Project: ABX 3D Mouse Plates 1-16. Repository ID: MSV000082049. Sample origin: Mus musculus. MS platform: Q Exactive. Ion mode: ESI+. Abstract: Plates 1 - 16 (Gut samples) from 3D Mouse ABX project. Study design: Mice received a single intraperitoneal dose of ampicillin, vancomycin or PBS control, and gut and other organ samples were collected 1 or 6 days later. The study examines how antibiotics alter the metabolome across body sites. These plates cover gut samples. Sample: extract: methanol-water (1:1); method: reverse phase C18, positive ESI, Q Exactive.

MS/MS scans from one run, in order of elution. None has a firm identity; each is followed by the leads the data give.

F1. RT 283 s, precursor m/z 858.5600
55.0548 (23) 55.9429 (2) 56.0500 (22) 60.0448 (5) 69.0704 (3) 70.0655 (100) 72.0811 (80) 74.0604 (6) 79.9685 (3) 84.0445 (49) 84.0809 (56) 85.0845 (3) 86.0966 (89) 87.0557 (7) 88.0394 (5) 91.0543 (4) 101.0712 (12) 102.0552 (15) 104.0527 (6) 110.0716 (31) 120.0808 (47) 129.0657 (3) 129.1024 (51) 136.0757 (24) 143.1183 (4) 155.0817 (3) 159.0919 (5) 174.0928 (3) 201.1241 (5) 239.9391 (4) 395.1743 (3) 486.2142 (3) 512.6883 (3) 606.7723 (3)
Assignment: Fragments with one fitting formula: 159.0919 C10H11N2+, 136.0757 C8H10NO+, 129.1024 C6H13N2O+, 120.0808 C8H10N+, 110.0716 C5H8N3+, 102.0552 C4H8NO2+, 101.0712 C4H9N2O+, 87.0557 C3H7N2O+, 86.0966 C5H12N+, 84.0809 C5H10N+, 84.0445 C4H6NO+, 74.0604 C3H8NO+, 72.0811 C4H10N+, 70.0655 C4H8N+, 60.0448 C2H6NO+, 56.0500 C3H6N+, 55.0548 C4H7+.

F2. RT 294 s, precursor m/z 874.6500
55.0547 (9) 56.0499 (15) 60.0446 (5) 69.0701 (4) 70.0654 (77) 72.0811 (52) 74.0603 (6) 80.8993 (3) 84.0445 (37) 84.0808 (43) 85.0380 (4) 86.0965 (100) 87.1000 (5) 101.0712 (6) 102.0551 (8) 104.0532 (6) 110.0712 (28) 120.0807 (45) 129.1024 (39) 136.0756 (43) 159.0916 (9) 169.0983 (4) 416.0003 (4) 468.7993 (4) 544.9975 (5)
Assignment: Fragments with one fitting formula: 159.0916 C10H11N2+, 129.1024 C6H13N2O+, 120.0807 C8H10N+, 110.0712 C5H8N3+, 102.0551 C4H8NO2+, 101.0712 C4H9N2O+, 86.0965 C5H12N+, 84.0808 C5H10N+, 84.0445 C4H6NO+, 74.0603 C3H8NO+, 72.0811 C4H10N+, 70.0654 C4H8N+, 56.0499 C3H6N+, 55.0547 C4H7+.

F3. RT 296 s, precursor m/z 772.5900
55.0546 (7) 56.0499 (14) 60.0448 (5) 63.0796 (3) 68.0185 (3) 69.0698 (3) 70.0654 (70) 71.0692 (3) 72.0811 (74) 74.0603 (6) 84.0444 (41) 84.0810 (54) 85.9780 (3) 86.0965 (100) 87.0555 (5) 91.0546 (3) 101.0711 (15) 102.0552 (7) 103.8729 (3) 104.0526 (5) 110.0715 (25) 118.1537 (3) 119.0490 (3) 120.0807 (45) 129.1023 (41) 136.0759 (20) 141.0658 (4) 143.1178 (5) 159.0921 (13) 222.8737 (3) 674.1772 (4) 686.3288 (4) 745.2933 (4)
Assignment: Fragments with one fitting formula: 159.0921 C10H11N2+, 136.0759 C8H10NO+, 129.1023 C6H13N2O+, 120.0807 C8H10N+, 110.0715 C5H8N3+, 102.0552 C4H8NO2+, 101.0711 C4H9N2O+, 87.0555 C3H7N2O+, 86.0965 C5H12N+, 84.0810 C5H10N+, 84.0444 C4H6NO+, 74.0603 C3H8NO+, 72.0811 C4H10N+, 70.0654 C4H8N+, 56.0499 C3H6N+, 55.0546 C4H7+.

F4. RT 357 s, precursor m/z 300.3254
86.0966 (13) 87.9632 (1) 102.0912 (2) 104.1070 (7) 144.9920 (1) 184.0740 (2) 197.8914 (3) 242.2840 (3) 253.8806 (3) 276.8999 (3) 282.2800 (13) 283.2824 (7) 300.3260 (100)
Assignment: Ion formula probably C19H42NO+. This scan alone may not settle the call.

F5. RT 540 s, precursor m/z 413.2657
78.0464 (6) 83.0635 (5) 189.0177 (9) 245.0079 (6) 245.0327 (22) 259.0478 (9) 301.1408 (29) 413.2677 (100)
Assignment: Tentatively Dioctyl Phthalate, CCCCCCCCOC(=O)c1ccccc1C(=O)OCCCCCCCC or a related isomer (C24H38O4, [M+Na]+).
